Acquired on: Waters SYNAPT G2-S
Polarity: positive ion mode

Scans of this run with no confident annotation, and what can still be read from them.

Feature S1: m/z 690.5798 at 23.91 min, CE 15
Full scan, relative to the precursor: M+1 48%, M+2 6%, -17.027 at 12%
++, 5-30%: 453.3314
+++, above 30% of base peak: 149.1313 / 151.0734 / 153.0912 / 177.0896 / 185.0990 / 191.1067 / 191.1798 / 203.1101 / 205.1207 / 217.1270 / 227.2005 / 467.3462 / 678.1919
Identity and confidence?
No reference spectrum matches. Formula: undetermined.

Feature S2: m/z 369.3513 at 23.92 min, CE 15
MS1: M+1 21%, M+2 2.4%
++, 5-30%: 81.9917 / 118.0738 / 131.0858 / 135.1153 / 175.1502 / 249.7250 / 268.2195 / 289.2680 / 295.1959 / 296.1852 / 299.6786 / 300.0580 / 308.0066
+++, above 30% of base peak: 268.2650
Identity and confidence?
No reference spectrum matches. Formula: undetermined.

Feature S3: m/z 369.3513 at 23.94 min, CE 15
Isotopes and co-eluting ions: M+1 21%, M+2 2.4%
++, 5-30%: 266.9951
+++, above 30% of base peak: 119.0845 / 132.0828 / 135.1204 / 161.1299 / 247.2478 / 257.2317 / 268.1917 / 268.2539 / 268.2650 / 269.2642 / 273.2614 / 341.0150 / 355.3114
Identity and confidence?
Best ion formula, uncertain: C27H45+. The call may need more than this one scan. Much of the strong signal is not assigned to this ion.

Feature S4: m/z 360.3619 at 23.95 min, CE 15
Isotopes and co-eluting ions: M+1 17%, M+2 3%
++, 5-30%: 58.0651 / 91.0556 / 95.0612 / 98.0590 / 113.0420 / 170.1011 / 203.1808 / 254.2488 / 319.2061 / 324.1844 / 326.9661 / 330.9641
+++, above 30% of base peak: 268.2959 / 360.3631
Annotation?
[M]+ of C25H46N; a weak lead is Cetalkonium, CCCCCCCCCCCCCCCC[N+](C)(C)Cc1ccccc1 or something close to it.

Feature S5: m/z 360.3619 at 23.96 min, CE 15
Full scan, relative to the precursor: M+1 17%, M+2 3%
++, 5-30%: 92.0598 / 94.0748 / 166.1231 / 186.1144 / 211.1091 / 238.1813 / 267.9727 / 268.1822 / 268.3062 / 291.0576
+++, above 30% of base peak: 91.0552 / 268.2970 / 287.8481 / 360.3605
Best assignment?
[M]+ of C25H46N: Cetalkonium, CCCCCCCCCCCCCCCC[N+](C)(C)Cc1ccccc1, or an isomer much like it.

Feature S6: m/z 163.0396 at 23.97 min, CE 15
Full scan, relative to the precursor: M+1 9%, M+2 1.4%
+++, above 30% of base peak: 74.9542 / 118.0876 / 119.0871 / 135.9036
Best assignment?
Best ion formula, uncertain: C9H7O3+. This scan alone may not settle the call. Much of the strong signal is not assigned to this ion.

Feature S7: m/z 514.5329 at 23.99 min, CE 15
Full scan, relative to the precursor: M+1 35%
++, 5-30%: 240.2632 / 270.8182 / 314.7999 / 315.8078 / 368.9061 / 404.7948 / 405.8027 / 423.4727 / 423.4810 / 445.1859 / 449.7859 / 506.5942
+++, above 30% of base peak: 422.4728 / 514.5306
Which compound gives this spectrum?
The ion is C36H68N+. This scan alone may not settle the call.

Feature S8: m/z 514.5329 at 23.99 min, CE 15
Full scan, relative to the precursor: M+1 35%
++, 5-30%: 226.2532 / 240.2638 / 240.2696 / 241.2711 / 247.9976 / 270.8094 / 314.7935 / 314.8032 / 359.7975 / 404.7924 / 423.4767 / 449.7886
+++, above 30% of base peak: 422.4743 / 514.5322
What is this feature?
The ion is C36H68N+. This scan alone may not settle the call.

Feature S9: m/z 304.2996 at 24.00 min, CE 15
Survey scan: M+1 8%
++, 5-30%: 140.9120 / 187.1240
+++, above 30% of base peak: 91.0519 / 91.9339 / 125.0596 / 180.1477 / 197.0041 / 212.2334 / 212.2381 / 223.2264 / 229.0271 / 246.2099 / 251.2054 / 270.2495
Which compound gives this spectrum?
Best ion formula, uncertain: C21H38N+. The call may need more than this one scan. Much of the strong signal is not assigned to this ion.

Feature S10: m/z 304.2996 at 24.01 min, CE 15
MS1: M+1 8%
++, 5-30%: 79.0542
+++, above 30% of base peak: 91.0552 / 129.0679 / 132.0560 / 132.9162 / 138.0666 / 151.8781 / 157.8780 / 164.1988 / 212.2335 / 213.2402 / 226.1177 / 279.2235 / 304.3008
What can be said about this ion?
[M]+ of C21H38N; a weak lead is Benzododecinium, CCCCCCCCCCCC[N+](C)(C)Cc1ccccc1 or something close to it. Much of the strong signal is not assigned to this ion.

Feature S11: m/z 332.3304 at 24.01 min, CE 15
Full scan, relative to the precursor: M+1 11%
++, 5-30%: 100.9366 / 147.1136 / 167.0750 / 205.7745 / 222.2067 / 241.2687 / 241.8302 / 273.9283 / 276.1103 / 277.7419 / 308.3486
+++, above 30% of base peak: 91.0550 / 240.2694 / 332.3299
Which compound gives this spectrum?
[M]+ of C23H42N; a weak lead is Benzyl-dimethyl-tetradecylammonium, CCCCCCCCCCCCCC[N+](C)(C)Cc1ccccc1 or something close to it. Likely class: Benzene and substituted derivatives. Confidence 0.62.
Chance of each structure: Benzyl-dimethyl-tetradecylammonium, CCCCCCCCCCCCCC[N+](C)(C)Cc1ccccc1 as [M]+: 0.62; Piptamine(antibiotic), CCCCCCCCCCCCCCCN(C)Cc1ccccc1 as [M+H]+: 0.06; N-benzylhexadecan-1-amine, CCCCCCCCCCCCCCCCNCc1ccccc1 as [M+H]+: 0.05; none of these: 0.27

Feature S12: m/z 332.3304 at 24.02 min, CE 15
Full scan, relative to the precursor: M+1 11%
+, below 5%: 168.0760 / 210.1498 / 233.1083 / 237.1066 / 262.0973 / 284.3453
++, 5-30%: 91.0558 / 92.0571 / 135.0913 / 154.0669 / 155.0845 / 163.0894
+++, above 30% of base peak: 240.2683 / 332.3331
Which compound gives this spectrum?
[M]+ of C23H42N; probably Benzyl-dimethyl-tetradecylammonium, CCCCCCCCCCCCCC[N+](C)(C)Cc1ccccc1 or a near isomer. Likely class: Benzene and substituted derivatives. Confidence 0.87.
Chance of each structure for C23H42N [M]+: Benzyl-dimethyl-tetradecylammonium, CCCCCCCCCCCCCC[N+](C)(C)Cc1ccccc1: 0.87; none of these: 0.13

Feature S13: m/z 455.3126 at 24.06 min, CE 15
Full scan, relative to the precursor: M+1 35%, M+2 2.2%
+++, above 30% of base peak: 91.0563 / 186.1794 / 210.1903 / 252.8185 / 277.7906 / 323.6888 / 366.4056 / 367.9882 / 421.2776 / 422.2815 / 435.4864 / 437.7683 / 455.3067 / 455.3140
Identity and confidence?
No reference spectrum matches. Formula: undetermined.

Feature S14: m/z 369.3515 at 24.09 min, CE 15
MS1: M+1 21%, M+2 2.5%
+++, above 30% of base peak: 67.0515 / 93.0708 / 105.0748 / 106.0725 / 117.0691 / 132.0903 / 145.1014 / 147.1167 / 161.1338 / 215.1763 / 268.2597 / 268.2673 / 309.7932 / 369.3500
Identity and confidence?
Best ion formula, uncertain: C27H45+. The call may need more than this one scan. Much of the strong signal is not assigned to this ion.

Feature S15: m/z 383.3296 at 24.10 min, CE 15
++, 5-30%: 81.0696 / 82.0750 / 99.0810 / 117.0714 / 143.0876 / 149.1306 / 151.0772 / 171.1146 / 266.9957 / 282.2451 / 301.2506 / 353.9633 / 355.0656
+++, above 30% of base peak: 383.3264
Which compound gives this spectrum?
Best ion formula, uncertain: C27H43O+. The call may need more than this one scan.

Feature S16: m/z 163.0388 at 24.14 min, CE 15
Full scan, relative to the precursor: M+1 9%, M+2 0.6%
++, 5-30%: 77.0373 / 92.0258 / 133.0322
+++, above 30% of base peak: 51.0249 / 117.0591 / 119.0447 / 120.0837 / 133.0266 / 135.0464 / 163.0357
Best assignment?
Best ion formula, uncertain: C9H7O3+.

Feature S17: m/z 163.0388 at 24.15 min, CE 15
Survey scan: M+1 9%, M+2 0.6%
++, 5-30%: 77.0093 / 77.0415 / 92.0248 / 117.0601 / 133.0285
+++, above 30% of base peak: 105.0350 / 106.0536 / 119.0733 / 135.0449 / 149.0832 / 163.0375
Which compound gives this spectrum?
Best ion formula, uncertain: C9H7O3+. Much of the strong signal is not assigned to this ion.

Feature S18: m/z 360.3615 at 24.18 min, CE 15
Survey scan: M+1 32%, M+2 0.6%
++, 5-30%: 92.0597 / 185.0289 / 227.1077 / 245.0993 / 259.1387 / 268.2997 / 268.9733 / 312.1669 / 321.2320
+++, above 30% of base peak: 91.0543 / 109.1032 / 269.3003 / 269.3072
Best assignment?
[M]+ of C25H46N; a weak lead is Cetalkonium, CCCCCCCCCCCCCCCC[N+](C)(C)Cc1ccccc1 or something close to it.

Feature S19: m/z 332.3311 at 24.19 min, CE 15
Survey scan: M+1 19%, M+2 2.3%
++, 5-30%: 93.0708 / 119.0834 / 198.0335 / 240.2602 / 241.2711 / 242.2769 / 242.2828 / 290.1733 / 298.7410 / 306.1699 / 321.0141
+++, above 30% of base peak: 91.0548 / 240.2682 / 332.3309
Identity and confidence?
[M]+ of C23H42N; a weak lead is Benzyl-dimethyl-tetradecylammonium, CCCCCCCCCCCCCC[N+](C)(C)Cc1ccccc1 or something close to it. Likely class: Benzene and substituted derivatives. Confidence 0.62.
Chance of each structure for C23H42N [M]+: Benzyl-dimethyl-tetradecylammonium, CCCCCCCCCCCCCC[N+](C)(C)Cc1ccccc1: 0.62; none of these: 0.38

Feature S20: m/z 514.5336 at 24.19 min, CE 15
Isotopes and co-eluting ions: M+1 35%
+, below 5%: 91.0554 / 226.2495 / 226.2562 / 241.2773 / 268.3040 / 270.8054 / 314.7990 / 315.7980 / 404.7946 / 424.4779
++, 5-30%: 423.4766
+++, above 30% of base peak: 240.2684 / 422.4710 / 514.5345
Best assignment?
[M]+ of C36H68N; a weak lead is benzyl-methyl-di(tetradecyl)azanium, CCCCCCCCCCCCCC[N+](C)(CCCCCCCCCCCCCC)Cc1ccccc1 or something close to it. Likely class: Benzene and substituted derivatives. Confidence 0.51.
Chance of each structure for C36H68N [M]+: benzyl-methyl-di(tetradecyl)azanium, CCCCCCCCCCCCCC[N+](C)(CCCCCCCCCCCCCC)Cc1ccccc1: 0.37; CCCCCCCCCCCCCCC[N+](C)(CCCCCCCCCCCCC)Cc1ccccc1 (in silico): 0.05; none of these: 0.58

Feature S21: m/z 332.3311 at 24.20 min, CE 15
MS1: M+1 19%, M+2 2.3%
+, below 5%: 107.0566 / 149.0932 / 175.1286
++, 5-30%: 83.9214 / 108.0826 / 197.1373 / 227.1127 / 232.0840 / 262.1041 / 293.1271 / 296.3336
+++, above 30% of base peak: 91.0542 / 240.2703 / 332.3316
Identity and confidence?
[M]+ of C23H42N; a weak lead is Benzyl-dimethyl-tetradecylammonium, CCCCCCCCCCCCCC[N+](C)(C)Cc1ccccc1 or something close to it. Likely class: Benzene and substituted derivatives. This scan alone may not settle the call. Confidence 0.58.
Chance of each structure for C23H42N [M]+: Benzyl-dimethyl-tetradecylammonium, CCCCCCCCCCCCCC[N+](C)(C)Cc1ccccc1: 0.58; none of these: 0.42

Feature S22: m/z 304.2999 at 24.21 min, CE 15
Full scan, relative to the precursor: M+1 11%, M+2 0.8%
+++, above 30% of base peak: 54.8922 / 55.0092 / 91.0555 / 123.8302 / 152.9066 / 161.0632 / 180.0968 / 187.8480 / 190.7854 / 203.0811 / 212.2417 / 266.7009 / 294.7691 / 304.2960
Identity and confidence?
Best ion formula, uncertain: C21H38N+. Much of the strong signal is not assigned to this ion.

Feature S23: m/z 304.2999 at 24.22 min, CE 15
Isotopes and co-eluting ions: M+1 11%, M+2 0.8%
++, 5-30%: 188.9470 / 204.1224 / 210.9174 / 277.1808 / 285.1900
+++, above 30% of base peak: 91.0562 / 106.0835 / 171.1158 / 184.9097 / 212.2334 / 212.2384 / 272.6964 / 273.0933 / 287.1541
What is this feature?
Best ion formula, uncertain: C21H38N+. Much of the strong signal is not assigned to this ion.

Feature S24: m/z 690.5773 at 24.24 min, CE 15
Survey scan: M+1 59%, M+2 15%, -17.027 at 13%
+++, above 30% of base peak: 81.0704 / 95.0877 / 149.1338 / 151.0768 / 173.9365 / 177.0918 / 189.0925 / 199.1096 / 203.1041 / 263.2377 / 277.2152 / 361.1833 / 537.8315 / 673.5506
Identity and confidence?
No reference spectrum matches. Formula: undetermined. Losses from the precursor: NH3 to 673.5506. Fragments with one fitting formula: 149.1338 C11H17+, 81.0704 C6H9+.

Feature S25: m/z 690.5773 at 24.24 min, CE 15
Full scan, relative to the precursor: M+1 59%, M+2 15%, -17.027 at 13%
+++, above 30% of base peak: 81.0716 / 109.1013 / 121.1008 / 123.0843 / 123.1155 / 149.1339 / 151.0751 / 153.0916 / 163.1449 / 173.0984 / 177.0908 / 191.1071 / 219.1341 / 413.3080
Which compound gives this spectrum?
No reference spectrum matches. Formula: undetermined. Fragments with one fitting formula: 109.1013 C8H13+.

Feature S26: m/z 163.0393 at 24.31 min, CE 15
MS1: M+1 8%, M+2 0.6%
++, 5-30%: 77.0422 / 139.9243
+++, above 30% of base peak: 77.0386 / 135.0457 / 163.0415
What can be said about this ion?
Best ion formula, uncertain: C9H7O3+. This scan alone may not settle the call. Confidence 0.81.
Chance of each structure for C9H6O3 [M+H]+: 3-hydroxycumarine, O=c1oc2ccccc2cc1O: 0.19; none of these: 0.81

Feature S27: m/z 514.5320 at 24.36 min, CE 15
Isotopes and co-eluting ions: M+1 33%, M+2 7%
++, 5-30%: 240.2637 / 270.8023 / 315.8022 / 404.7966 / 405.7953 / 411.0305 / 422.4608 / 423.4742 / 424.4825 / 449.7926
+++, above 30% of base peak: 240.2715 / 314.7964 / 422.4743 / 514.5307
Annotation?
The ion is C36H68N+. This scan alone may not settle the call.

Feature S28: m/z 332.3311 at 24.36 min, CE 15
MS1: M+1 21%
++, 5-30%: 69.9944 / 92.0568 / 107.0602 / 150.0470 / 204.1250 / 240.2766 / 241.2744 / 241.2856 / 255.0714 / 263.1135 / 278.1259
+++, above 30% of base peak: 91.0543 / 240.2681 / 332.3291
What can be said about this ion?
[M]+ of C23H42N; a weak lead is Benzyl-dimethyl-tetradecylammonium, CCCCCCCCCCCCCC[N+](C)(C)Cc1ccccc1 or something close to it. Likely class: Benzene and substituted derivatives. Confidence 0.54.
Chance of each structure: Benzyl-dimethyl-tetradecylammonium, CCCCCCCCCCCCCC[N+](C)(C)Cc1ccccc1 as [M]+: 0.54; Piptamine(antibiotic), CCCCCCCCCCCCCCCN(C)Cc1ccccc1 as [M+H]+: 0.05; N-benzylhexadecan-1-amine, CCCCCCCCCCCCCCCCNCc1ccccc1 as [M+H]+: 0.05; none of these: 0.36

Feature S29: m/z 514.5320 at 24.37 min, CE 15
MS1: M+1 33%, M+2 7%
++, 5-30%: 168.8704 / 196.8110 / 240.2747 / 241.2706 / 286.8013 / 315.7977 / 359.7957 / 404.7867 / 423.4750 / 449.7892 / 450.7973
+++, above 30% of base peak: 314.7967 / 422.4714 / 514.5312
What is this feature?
The ion is C36H68N+. This scan alone may not settle the call.
